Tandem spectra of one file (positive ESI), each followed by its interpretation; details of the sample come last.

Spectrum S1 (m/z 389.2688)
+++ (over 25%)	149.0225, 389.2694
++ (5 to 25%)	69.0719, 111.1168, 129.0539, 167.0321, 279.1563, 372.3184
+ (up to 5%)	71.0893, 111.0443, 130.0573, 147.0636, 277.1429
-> Ranked ion formulas (unconfirmed): C24H37O4+ (score 0.55, explains 46%). Assuming C24H37O4+: peaks explained: 277.1429 C16H21O4+, 149.0225 C8H5O3+, 129.0539 C6H9O3+, 111.1168 C8H15+. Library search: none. RT = 212 s

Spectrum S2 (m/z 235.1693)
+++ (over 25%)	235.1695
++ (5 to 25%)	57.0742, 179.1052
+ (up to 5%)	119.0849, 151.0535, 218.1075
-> Likely formula C15H22O2 ([M+H]+, ion C15H23O2+). RT = 206 s

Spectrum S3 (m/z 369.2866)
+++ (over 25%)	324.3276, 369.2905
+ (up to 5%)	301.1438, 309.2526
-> Best ion formula, uncertain: C20H43NaO2P+. Another ion of the same compound would help confirm this. RT = 197 s

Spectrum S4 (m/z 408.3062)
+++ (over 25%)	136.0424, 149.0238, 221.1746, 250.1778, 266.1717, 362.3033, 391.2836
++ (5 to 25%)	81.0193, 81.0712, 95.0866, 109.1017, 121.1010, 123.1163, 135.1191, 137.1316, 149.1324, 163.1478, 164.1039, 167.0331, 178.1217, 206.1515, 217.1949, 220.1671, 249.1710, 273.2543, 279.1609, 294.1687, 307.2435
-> Fragments with one fitting formula: 163.1478 C12H19+, 149.1324 C11H17+, 137.1316 C10H17+, 123.1163 C9H15+, 121.1010 C9H13+, 109.1017 C8H13+. Formula: undetermined. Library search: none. RT = 197 s

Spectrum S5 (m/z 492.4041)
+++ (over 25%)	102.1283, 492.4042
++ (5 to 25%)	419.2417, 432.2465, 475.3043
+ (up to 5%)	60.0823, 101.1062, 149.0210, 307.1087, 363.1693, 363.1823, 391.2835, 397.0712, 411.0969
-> Best ion formula, uncertain: C30H54NO4+. A better scan would help confirm this. (p = 0.80). RT = 204 s

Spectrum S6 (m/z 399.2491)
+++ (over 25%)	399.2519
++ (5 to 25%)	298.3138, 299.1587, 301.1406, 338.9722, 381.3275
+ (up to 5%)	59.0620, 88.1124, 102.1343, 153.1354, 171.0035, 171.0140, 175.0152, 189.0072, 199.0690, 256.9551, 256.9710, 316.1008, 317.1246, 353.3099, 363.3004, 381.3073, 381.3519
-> Best ion formula, uncertain: C18H40O7P+. A better scan would help confirm this. RT = 220 s

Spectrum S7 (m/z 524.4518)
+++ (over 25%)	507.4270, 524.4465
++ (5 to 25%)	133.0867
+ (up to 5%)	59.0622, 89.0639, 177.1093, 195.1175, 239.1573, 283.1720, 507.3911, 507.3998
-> Precursor loses NH3 to 507.4270. Fragments with one fitting formula: 133.0867 C6H13O3+. Formula: undetermined. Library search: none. RT = 212 s

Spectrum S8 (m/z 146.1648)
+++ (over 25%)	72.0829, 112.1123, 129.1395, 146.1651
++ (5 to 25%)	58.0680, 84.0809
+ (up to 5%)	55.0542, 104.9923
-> Best ion formula, uncertain: C7H20N3+. This spectrum alone may not be enough to confirm it. Much of the strong signal is not assigned to this ion. RT = 206 s

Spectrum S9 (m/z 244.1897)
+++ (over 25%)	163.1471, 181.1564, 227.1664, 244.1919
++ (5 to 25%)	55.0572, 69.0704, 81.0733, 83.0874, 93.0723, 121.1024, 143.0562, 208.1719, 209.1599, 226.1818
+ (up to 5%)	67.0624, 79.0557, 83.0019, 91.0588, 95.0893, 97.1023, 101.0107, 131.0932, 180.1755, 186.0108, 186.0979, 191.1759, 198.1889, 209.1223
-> The ion is C13H26NO3+. A better scan would help confirm this. RT = 196 s

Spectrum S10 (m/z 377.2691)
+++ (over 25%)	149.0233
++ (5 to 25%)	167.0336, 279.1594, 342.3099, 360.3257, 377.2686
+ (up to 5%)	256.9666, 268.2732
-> Likely formula C23H36O4 ([M+H]+, ion C23H37O4+). (p = 0.99). RT = 219 s.
Peak assignments: 377.2686 precursor; 279.1594 C16H23O4+; 167.0336 C8H7O4+; 149.0233 C8H5O3+
Candidates for C23H36O4 [M+H]+, with the chance of each: 2-O-heptan-2-yl 1-O-octyl benzene-1,2-dicarboxylate, CCCCCCCCOC(=O)c1ccccc1C(=O)OC(C)CCCCC: 21%; CCCCCCCCOC(=O)c1ccccc1C(=O)OC(C)CCC(C)C: 10%; CCCCCCCCOC(=O)c1ccccc1C(=O)OC(C(C)C)C(C)C: 5%; 2-pentadecoxycarbonylbenzoic acid, CCCCCCCCCCCCCCCOC(=O)c1ccccc1C(=O)O: 5%; not listed: 59%

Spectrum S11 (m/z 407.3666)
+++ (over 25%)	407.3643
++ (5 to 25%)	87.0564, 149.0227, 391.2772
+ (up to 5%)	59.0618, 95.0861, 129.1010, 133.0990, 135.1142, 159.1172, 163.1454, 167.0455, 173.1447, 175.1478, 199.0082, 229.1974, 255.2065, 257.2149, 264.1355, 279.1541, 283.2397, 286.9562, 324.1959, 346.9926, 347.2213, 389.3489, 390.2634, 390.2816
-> Fragments with one fitting formula: 159.1172 C12H15+, 95.0861 C7H11+. Formula: undetermined. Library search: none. RT = 217 s

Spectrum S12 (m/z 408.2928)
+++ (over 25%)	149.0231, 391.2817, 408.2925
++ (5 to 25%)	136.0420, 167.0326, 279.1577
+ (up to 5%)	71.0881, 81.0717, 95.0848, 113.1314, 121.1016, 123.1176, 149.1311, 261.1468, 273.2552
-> Best ion formula, uncertain: C24H42NO2S+. A better scan would help confirm this. Much of the strong signal is not assigned to this ion. RT = 207 s

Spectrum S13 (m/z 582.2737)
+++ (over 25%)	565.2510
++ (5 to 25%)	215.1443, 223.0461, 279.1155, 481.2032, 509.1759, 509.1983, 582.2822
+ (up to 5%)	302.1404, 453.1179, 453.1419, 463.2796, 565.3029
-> Best ion formula, uncertain: C29H46NO7P2+. RT = 207 s

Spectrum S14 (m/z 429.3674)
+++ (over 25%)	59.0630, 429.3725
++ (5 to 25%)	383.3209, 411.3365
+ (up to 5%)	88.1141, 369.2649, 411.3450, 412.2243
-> The ion is C24H49N2O4+. Another ion of the same compound would help confirm this. RT = 202 s

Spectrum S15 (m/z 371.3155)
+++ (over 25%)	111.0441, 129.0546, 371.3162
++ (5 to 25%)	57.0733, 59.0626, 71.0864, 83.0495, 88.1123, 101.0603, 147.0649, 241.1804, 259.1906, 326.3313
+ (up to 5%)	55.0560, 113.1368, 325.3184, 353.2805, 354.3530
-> [M+H]+ of C22H42O4; best candidate, uncertain: Di(2-ethylhexyl) adipate, CCCCC(CC)COC(=O)CCCCC(=O)OCC(CC)CCCC. Likely class: Fatty Acyls. (p = 0.57). RT = 204 s.
Peak assignments: 371.3162 precursor; 259.1906 C14H27O4+; 241.1804 C14H25O3+; 147.0649 C6H11O4+; 129.0546 C6H9O3+; 111.0441 C6H7O2+; 101.0603 C5H9O2+; 83.0495 C5H7O+; 71.0864 C5H11+
Candidates for C22H42O4 [M+H]+, with the chance of each: Di(2-ethylhexyl) adipate, CCCCC(CC)COC(=O)CCCCC(=O)OCC(CC)CCCC: 57%; Dioctyl adipate, CCCCCCCCOC(=O)CCCCC(=O)OCCCCCCCC: 12%; bis(6-methylheptyl) hexanedioate, CC(C)CCCCCOC(=O)CCCCC(=O)OCCCCCC(C)C: 4%; not listed: 27%

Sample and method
Sample origin: Homo sapiens
Sample metadata: strain: HuH-7_Lok; medium: delipidated serum DMEM; dose: 200 uM; genotype: scrambled control; material: cells; method: positive mode QTOF; treatment: BSA-oleic acid; time: 24 hours
Title: Metabolomics Workbench ST000680 - GNPS - Functional genomics study on Non Alcoholic fatty liver disease (NAFLD) - part III
MassIVE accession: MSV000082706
